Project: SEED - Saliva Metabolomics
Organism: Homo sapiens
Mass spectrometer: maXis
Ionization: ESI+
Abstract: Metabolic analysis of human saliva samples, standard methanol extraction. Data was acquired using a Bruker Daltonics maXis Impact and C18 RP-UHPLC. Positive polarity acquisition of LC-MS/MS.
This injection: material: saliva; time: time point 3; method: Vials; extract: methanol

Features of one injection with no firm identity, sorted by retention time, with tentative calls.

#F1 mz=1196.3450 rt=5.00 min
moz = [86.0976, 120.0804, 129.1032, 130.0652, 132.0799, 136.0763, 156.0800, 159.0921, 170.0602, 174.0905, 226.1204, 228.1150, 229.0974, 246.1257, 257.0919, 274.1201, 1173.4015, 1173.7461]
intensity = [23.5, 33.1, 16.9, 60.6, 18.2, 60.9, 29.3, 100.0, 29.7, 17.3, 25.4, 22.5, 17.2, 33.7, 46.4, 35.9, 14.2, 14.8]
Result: Small ions: 159.0921 C10H11N2+, 130.0652 C9H8N+, 129.1032 C6H13N2O+, 86.0976 C5H12N+. Formula: undetermined. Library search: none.

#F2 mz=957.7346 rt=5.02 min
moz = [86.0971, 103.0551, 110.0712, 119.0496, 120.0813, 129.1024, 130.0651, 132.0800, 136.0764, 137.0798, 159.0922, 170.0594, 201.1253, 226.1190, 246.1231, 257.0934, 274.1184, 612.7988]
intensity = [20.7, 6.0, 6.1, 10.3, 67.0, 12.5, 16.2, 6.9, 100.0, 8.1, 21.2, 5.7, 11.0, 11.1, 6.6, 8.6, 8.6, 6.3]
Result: Small ions: 159.0922 C10H11N2+, 130.0651 C9H8N+, 120.0813 C8H10N+, 110.0712 C5H8N3+, 103.0551 C8H7+, 86.0971 C5H12N+. Formula: undetermined. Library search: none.

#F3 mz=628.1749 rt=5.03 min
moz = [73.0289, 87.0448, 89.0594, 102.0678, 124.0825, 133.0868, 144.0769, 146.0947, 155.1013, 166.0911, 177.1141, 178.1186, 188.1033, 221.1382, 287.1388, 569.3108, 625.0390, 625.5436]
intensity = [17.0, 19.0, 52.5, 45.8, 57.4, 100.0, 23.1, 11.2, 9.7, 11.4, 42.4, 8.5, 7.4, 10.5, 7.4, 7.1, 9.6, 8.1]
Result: Small ions: 133.0868 C6H13O3+, 89.0594 C4H9O2+, 87.0448 C4H7O2+, 73.0289 C3H5O2+. Formula: undetermined. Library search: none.

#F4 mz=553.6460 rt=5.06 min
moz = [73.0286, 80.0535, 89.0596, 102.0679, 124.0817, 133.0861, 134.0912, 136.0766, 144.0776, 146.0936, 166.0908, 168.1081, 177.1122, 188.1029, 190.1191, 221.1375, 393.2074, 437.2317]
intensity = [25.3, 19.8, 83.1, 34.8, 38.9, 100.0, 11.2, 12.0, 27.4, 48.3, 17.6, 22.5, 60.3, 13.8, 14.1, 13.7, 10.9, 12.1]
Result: Small ions: 136.0766 C8H10NO+, 89.0596 C4H9O2+, 73.0286 C3H5O2+. Formula: undetermined. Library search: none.

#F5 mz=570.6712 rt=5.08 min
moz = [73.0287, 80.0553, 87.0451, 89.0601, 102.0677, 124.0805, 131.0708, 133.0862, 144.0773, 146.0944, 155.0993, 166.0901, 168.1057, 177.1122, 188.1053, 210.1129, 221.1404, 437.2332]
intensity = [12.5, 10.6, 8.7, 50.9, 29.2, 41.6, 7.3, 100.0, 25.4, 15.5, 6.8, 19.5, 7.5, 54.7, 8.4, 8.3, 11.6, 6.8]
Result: Small ions: 89.0601 C4H9O2+, 87.0451 C4H7O2+, 73.0287 C3H5O2+. Formula: undetermined. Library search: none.

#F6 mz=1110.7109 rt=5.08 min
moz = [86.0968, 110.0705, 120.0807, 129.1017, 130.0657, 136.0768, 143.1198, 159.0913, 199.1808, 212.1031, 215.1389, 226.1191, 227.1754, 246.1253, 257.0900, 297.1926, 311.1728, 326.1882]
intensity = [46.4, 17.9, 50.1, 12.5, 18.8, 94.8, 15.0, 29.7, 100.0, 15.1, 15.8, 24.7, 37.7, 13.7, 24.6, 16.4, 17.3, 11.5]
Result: Small ions: 136.0768 C8H10NO+, 130.0657 C9H8N+, 120.0807 C8H10N+, 86.0968 C5H12N+. Formula: undetermined. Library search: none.

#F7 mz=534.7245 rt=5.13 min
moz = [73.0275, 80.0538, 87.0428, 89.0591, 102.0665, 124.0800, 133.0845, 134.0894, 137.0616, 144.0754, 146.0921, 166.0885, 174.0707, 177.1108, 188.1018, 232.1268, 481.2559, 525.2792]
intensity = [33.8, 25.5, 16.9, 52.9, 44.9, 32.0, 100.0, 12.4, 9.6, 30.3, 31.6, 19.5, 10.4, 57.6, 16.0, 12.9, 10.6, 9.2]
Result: Small ions: 146.0921 C5H12N3O2+, 89.0591 C4H9O2+. Formula: undetermined. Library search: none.

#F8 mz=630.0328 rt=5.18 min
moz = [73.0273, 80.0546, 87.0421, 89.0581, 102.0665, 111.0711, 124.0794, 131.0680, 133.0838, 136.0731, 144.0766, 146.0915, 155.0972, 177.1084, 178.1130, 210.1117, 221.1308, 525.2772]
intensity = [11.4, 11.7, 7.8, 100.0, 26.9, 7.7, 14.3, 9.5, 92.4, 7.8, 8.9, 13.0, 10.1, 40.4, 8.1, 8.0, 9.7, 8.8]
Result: Small ions: 144.0766 C5H10N3O2+. Formula: undetermined. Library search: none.
